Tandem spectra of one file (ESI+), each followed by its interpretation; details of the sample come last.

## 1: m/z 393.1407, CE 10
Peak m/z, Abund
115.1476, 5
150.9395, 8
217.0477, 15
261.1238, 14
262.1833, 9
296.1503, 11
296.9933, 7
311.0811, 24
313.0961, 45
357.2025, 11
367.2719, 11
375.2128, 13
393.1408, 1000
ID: Tentative composition C17H21N4O7+. This scan alone may not settle the call.

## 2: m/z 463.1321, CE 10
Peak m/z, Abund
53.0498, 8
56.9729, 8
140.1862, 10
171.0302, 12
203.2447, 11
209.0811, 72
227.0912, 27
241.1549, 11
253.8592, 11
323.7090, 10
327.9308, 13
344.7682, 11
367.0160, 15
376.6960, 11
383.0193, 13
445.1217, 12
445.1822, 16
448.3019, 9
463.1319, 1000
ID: Tentative composition C19H24N2NaO10+. This scan alone may not settle the call.

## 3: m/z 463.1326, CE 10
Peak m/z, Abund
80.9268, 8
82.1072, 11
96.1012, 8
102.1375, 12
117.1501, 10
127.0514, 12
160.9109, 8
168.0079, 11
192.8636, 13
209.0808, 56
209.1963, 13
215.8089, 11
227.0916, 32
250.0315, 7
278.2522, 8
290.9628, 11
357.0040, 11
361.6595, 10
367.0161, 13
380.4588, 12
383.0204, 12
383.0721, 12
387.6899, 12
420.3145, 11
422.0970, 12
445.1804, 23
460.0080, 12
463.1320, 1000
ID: Tentative composition C19H24N2NaO10+. This scan alone may not settle the call.

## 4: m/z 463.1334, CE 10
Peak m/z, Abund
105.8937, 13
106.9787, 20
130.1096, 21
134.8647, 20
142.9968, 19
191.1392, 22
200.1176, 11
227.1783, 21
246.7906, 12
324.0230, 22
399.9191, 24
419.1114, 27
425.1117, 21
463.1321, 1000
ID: Tentative composition C19H24N2NaO10+. This scan alone may not settle the call.

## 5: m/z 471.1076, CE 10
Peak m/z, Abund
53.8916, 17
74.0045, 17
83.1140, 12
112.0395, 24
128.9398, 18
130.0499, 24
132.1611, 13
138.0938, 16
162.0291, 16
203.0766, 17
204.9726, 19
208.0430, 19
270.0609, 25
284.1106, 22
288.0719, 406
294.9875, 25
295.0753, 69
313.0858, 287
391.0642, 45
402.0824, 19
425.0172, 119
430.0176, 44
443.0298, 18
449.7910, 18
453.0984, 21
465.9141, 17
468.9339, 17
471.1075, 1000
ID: Losses from the precursor: C6H8O6 to 295.0753. Small ions: 130.0499 C5H8NO3+, 112.0395 C5H6NO2+. Ranked ion formulas (unconfirmed): C19H23N2O10S+, score 0.47.

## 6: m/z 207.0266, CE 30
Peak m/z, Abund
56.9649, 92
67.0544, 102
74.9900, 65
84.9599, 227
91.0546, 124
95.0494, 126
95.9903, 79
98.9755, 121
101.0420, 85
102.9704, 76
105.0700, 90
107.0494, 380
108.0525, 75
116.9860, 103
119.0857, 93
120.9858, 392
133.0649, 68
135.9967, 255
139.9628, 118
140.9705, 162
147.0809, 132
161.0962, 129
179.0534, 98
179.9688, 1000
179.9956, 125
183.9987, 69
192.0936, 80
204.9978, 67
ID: Tentative composition C8H8NaO5+. This scan alone may not settle the call. Some main peaks are unassigned, so the spectrum may be mixed.

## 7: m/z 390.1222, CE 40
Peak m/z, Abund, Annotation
147.0443, 24, 
175.0392, 47, C10H7O3+
179.0705, 21, 
204.0783, 16, 
207.0654, 74, C11H11O4+
214.1229, 12, 
236.0683, 10, 
251.0917, 1000, C13H15O5+
ID: C16H24NO8S+; most likely C16H24NO8S as [M]+. No structure assigned. Class: Cinnamic acids and derivatives.
Ranked candidates for C16H24NO8S [M]+: COc1cc(C=CC(=O)OCC[N+](C)(C)C)cc(OC)c1OS(=O)(=O)O (in silico): 15% | other: 85%

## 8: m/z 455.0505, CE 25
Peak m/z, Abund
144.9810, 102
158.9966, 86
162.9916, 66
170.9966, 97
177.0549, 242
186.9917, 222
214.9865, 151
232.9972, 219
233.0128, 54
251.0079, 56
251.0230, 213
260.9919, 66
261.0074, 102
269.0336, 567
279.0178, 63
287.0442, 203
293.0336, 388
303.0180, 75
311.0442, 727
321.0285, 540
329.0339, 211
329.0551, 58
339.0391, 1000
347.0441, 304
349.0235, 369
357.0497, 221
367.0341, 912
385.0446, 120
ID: Reads as metal adduct ion.

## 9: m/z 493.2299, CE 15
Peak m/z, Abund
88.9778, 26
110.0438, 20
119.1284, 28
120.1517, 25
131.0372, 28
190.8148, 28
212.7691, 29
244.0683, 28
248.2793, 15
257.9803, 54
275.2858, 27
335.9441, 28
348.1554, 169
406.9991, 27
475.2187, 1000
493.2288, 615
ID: Losses from the precursor: H2O to 475.2187. Ranked ion formulas (unconfirmed): C23H33N4O8+, score 0.36.

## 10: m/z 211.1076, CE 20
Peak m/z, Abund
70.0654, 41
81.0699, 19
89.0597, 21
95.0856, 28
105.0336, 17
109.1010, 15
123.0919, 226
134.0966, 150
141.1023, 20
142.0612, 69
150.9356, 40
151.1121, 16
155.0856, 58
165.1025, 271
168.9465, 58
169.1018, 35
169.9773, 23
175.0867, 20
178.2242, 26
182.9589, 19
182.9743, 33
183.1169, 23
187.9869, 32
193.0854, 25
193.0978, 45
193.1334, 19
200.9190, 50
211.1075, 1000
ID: Losses from the precursor: H2O to 193.0978, CH2O2 to 165.1025. Ranked ion formulas (unconfirmed): C10H15N2O3+, score 0.76. The first would be C10H14N2O3 as [M+H]+. If C10H15N2O3+: peaks explained: 193.0978 C10H13N2O2+, 175.0867 C10H11N2O+, 165.1025 C9H13N2O+, 141.1023 C7H13N2O+, 134.0966 C9H12N+, 123.0919 C7H11N2+, 109.1010 C8H13+, 105.0336 C7H5O+, 95.0856 C7H11+, 89.0597 C4H9O2+, 81.0699 C6H9+, 70.0654 C4H8N+.

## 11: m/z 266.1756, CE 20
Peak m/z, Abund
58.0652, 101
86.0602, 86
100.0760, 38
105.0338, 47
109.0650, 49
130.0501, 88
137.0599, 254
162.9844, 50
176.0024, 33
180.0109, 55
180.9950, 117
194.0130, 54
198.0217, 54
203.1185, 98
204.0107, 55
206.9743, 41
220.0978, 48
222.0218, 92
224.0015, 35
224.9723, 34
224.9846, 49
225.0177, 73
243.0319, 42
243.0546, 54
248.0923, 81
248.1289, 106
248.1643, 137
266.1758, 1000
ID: The ion is C15H24NO3+.

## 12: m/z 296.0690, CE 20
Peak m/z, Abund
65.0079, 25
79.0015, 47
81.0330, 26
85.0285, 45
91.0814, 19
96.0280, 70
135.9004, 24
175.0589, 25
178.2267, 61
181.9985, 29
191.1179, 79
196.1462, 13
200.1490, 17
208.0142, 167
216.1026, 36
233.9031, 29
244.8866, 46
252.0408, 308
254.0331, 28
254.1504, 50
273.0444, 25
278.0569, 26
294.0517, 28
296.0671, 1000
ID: Losses from the precursor: HPO3 to 216.1026. Small ions: 85.0285 C4H5O2+.

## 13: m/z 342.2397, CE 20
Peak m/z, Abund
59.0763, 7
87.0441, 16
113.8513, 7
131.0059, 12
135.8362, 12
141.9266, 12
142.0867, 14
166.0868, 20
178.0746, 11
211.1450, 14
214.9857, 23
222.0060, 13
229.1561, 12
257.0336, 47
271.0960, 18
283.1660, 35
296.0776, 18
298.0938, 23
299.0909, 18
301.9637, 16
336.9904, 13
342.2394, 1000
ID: Tentative composition C17H32N3O4+. This scan alone may not settle the call.

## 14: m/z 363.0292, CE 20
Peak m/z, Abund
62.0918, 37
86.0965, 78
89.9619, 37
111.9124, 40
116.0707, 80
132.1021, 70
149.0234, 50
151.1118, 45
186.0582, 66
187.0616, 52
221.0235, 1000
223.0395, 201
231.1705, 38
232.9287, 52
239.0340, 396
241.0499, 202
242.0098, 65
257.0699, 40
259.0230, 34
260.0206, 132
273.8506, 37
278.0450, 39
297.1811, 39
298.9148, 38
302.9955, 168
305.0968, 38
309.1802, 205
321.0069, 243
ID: Small ions: 132.1021 C6H14NO2+, 116.0707 C5H10NO2+, 86.0965 C5H12N+.

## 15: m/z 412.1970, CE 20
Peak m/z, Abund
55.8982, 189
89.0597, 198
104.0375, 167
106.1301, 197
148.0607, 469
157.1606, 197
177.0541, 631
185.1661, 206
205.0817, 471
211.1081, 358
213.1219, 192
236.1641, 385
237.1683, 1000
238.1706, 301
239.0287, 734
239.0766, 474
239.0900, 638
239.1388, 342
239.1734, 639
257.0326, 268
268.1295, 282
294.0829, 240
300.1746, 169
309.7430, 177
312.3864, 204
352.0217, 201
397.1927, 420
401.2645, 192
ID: Tentative composition C20H30NO8+.

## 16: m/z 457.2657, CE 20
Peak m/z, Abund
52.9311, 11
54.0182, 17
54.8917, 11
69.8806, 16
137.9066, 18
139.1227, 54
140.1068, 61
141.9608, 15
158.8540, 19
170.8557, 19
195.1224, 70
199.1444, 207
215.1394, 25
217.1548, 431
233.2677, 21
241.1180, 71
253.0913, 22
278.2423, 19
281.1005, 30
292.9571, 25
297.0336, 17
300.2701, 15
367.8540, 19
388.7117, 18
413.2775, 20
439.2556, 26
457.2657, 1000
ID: Small ions: 140.1068 C8H14NO+. Ranked ion formulas (unconfirmed): C21H37N4O7+, score 0.22.

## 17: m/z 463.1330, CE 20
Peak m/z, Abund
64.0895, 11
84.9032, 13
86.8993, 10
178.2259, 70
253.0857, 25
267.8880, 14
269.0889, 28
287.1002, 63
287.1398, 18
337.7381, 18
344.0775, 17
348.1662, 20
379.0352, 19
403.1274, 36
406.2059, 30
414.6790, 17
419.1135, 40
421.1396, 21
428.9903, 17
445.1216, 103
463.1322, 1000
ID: Tentative composition C19H24N2NaO10+. This scan alone may not settle the call.

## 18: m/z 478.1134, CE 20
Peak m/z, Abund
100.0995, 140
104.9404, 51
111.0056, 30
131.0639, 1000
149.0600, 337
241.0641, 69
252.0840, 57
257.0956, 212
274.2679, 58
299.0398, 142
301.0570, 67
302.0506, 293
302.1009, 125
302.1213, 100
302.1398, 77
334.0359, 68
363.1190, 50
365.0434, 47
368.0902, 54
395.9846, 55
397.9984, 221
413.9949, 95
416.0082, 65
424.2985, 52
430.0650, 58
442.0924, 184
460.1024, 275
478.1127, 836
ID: Losses from the precursor: H2O to 460.1024, 2 H2O to 442.0924. Ranked ion formulas (unconfirmed): C17H24N3O11S+, score 0.10.

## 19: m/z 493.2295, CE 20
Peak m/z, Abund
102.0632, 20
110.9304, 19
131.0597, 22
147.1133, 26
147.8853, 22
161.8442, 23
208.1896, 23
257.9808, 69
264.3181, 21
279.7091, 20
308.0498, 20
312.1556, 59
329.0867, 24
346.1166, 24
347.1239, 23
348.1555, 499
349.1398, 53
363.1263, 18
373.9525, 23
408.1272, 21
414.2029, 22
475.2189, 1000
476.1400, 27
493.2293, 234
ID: Losses from the precursor: H2O to 475.2189. Ranked ion formulas (unconfirmed): C23H33N4O8+, score 0.38.

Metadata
Species named by the depositors: Homo sapiens
Title: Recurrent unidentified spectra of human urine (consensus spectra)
